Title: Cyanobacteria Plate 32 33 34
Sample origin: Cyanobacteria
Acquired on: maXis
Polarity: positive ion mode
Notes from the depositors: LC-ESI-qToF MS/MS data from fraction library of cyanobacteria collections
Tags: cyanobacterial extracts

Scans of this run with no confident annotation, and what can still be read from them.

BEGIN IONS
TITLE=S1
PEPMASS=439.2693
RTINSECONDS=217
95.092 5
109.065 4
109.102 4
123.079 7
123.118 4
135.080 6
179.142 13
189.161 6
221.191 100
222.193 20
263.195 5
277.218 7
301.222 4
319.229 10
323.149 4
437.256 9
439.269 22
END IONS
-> Best ion formula, uncertain: C24H39O7+.
Annotated peaks: 439.269 C24H39O7+ (precursor); 323.149 C17H23O6+; 319.229 C20H31O3+; 277.218 C18H29O2+; 221.191 C15H25O+; 179.142 C12H19O+; 135.080 C9H11O+

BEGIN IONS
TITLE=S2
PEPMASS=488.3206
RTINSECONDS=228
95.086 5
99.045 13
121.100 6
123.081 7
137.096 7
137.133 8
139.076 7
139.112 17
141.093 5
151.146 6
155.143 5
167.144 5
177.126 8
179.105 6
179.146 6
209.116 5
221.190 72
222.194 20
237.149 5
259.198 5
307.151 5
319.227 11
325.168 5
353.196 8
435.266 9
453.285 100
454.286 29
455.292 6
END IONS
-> Best ion formula, uncertain: C25H46NO8+. Another ion of the same compound would help confirm this.
Annotated peaks: 453.285 C25H41O7+; 237.149 C14H21O3+; 221.190 C15H25O+; 209.116 C12H17O3+; 167.144 C11H19O+; 155.143 C10H19O+; 139.112 C9H15O+; 137.133 C10H17+; 137.096 C9H13O+; 123.081 C8H11O+; 121.100 C9H13+; 99.045 C5H7O2+; 95.086 C7H11+

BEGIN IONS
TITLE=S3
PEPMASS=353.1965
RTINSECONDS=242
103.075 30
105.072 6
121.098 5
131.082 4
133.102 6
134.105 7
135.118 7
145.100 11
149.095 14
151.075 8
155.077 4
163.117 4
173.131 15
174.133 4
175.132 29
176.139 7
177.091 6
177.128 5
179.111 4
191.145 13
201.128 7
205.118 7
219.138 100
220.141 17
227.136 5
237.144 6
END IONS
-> Neutral losses: C6H10O5 to 191.145. By mass alone: 133.102 C10H13+.

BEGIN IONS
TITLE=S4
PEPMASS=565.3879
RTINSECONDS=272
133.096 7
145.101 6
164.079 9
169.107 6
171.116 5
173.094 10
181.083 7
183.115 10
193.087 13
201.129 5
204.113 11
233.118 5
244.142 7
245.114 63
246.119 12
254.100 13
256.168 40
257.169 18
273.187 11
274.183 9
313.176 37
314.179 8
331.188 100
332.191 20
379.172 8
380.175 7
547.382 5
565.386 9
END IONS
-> By mass alone: 145.101 C11H13+, 133.096 C5H13N2O2+.

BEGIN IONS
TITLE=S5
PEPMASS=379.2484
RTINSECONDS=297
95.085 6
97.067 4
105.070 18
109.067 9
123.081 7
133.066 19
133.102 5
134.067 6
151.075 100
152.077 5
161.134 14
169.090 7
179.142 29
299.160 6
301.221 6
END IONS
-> Ion C22H35O5+, likely [M+H]+ of C22H34O5; structure open.
Annotated peaks: 179.142 C12H19O+; 151.075 C9H11O2+; 133.102 C10H13+; 123.081 C8H11O+; 105.070 C8H9+; 95.085 C7H11+

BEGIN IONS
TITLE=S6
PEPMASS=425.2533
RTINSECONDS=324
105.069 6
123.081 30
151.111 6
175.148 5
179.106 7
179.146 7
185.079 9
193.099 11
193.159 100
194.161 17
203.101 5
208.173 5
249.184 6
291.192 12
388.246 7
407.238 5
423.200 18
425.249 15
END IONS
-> Best ion formula, uncertain: C23H37O7+.
Annotated peaks: 425.249 C23H37O7+ (precursor); 249.184 C16H25O2+; 193.159 C13H21O+; 179.106 C11H15O2+; 175.148 C13H19+; 151.111 C10H15O+; 123.081 C8H11O+; 105.069 C8H9+

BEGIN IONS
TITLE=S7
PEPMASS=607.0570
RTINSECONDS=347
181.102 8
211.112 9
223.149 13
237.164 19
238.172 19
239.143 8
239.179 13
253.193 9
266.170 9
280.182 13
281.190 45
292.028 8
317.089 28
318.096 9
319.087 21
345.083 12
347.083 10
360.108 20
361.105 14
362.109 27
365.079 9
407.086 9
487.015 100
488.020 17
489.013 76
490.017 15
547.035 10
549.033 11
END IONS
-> Neutral losses: C2H4O2 to 547.035.

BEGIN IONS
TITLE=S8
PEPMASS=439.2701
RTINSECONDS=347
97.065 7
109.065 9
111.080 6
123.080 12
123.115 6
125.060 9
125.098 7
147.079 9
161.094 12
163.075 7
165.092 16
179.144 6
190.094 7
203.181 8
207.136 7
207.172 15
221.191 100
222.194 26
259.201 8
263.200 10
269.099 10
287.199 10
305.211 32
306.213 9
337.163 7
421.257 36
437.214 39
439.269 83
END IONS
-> Neutral losses: H2O to 421.257. By mass alone: 109.065 C7H9O+.
